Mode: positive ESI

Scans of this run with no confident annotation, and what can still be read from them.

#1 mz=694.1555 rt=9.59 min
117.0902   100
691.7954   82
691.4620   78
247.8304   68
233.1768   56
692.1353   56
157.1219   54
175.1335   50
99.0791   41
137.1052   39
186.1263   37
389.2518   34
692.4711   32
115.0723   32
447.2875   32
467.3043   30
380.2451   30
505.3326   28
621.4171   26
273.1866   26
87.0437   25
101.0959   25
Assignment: Small ions: 157.1219 C9H17O2+, 101.0959 C6H13O+, 87.0437 C4H7O2+.

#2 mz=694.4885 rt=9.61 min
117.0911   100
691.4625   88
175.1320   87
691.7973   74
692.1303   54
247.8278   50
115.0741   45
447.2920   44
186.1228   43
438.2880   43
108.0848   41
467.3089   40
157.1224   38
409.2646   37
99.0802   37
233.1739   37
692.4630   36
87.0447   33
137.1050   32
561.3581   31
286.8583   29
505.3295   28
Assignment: Small ions: 157.1224 C9H17O2+, 117.0911 C6H13O2+, 99.0802 C6H11O+.

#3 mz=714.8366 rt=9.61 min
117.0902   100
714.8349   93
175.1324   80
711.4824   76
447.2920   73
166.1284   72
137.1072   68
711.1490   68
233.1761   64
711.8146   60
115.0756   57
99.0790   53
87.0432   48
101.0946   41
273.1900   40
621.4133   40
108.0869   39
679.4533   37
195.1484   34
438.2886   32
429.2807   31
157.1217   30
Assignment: Small ions: 157.1217 C9H17O2+, 137.1072 C8H13N2+.

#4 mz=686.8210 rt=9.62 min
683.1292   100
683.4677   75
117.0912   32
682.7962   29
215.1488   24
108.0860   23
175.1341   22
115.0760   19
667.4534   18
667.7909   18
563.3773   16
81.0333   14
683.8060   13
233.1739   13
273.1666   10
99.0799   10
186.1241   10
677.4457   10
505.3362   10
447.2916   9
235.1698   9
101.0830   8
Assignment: Small ions: 99.0799 C6H11O+, 81.0333 C5H5O+.

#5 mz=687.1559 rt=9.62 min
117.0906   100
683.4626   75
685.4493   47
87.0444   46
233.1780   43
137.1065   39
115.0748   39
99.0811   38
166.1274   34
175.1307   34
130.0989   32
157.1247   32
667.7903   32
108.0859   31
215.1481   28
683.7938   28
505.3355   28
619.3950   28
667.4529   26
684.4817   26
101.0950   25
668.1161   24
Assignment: Small ions: 137.1065 C8H13N2+, 117.0906 C6H13O2+, 115.0748 C6H11O2+.

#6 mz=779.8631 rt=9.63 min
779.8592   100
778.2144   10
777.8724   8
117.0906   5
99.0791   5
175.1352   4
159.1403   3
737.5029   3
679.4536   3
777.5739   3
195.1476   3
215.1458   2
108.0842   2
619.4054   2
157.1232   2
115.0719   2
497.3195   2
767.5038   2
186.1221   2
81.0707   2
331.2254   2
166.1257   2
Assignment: Small ions: 117.0906 C6H13O2+.

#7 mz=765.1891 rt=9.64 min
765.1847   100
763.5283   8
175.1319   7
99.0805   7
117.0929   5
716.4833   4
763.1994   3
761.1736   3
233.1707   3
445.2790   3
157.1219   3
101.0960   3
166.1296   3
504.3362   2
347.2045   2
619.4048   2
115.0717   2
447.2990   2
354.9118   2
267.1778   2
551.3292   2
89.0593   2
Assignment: Small ions: 157.1219 C9H17O2+, 101.0960 C6H13O+, 99.0805 C6H11O+, 89.0593 C4H9O2+.

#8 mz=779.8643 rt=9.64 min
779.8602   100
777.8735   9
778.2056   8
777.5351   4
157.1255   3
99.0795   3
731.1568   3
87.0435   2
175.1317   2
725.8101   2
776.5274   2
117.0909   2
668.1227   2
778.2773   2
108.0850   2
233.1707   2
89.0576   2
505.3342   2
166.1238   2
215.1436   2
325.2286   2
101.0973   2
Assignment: Small ions: 117.0909 C6H13O2+, 87.0435 C4H7O2+.

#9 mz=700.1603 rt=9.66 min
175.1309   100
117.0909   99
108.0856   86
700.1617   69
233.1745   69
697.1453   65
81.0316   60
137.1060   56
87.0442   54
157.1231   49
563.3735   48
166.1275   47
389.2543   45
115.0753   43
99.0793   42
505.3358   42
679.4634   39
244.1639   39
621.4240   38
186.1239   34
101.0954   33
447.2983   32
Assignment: Small ions: 117.0909 C6H13O2+, 115.0753 C6H11O2+, 101.0954 C6H13O+, 87.0442 C4H7O2+.

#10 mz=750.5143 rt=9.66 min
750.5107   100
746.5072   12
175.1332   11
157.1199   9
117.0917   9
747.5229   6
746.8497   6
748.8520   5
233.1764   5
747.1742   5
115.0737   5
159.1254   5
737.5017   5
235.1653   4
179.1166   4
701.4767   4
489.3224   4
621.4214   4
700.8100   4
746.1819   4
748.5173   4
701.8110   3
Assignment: Unknown.

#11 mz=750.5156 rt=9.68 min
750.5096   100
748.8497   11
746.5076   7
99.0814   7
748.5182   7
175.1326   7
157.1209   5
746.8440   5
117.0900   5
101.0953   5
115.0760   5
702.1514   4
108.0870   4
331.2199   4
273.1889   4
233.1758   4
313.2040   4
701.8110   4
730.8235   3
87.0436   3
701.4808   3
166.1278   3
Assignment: Small ions: 87.0436 C4H7O2+.

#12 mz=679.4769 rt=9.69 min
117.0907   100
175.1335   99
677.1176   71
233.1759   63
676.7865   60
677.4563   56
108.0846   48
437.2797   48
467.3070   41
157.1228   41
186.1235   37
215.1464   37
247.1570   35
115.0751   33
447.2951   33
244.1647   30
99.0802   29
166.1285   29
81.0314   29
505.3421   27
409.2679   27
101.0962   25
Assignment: Small ions: 117.0907 C6H13O2+, 115.0751 C6H11O2+, 101.0962 C6H13O+, 99.0802 C6H11O+.

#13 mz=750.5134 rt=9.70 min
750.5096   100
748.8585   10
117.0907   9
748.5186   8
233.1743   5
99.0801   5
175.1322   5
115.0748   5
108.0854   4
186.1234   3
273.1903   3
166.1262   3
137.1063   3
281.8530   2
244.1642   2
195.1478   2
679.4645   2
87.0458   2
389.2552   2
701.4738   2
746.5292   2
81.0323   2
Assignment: Small ions: 117.0907 C6H13O2+, 115.0748 C6H11O2+, 99.0801 C6H11O+.

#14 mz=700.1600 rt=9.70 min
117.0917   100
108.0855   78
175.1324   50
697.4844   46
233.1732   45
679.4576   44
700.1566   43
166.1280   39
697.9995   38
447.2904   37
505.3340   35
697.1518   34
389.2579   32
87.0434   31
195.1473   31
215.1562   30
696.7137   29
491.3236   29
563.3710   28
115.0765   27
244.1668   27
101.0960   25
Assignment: Small ions: 101.0960 C6H13O+, 87.0434 C4H7O2+.

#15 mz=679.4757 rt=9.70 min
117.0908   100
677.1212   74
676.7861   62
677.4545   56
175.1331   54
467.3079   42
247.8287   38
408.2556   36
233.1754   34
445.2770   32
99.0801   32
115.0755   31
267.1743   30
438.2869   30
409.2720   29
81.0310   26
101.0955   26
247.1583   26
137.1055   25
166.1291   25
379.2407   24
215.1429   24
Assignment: Small ions: 117.0908 C6H13O2+, 115.0755 C6H11O2+, 101.0955 C6H13O+, 99.0801 C6H11O+.

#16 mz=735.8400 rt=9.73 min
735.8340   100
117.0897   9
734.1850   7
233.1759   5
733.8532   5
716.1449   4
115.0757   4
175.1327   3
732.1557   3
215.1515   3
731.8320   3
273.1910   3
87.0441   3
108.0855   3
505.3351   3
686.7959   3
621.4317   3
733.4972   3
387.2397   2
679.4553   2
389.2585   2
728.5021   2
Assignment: Small ions: 87.0441 C4H7O2+.

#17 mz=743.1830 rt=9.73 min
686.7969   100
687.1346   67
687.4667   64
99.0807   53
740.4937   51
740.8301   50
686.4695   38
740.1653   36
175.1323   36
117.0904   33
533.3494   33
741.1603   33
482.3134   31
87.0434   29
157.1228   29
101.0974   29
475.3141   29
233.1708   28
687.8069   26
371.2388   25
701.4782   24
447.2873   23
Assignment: Small ions: 117.0904 C6H13O2+, 87.0434 C4H7O2+.

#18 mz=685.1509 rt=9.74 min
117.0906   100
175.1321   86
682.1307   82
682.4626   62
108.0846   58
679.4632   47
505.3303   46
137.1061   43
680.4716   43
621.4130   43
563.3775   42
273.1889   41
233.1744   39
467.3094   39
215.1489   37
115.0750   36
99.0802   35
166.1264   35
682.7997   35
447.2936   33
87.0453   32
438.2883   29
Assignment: Small ions: 117.0906 C6H13O2+, 115.0750 C6H11O2+, 99.0802 C6H11O+.

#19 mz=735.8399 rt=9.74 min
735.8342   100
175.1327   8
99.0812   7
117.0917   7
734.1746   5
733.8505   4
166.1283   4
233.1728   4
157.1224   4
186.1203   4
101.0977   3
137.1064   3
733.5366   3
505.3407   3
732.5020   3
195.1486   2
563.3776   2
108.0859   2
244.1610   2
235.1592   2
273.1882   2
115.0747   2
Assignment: Small ions: 157.1224 C9H17O2+, 115.0747 C6H11O2+.

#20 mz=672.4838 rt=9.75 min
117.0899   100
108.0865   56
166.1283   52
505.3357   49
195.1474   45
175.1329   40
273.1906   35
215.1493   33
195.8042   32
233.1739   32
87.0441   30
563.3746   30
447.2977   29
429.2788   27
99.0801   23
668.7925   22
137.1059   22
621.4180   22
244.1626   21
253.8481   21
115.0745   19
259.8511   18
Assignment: Small ions: 99.0801 C6H11O+, 87.0441 C4H7O2+.

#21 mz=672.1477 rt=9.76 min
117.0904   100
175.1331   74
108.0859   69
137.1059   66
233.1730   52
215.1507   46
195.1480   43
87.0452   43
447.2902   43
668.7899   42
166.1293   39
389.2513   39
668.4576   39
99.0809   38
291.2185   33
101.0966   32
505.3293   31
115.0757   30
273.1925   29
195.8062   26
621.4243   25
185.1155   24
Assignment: Small ions: 117.0904 C6H13O2+.

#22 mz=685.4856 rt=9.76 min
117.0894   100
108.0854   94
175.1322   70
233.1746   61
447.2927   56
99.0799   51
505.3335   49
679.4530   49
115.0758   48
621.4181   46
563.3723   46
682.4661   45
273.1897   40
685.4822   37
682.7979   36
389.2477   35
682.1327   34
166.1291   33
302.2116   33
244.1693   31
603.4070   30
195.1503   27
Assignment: Small ions: 99.0799 C6H11O+.
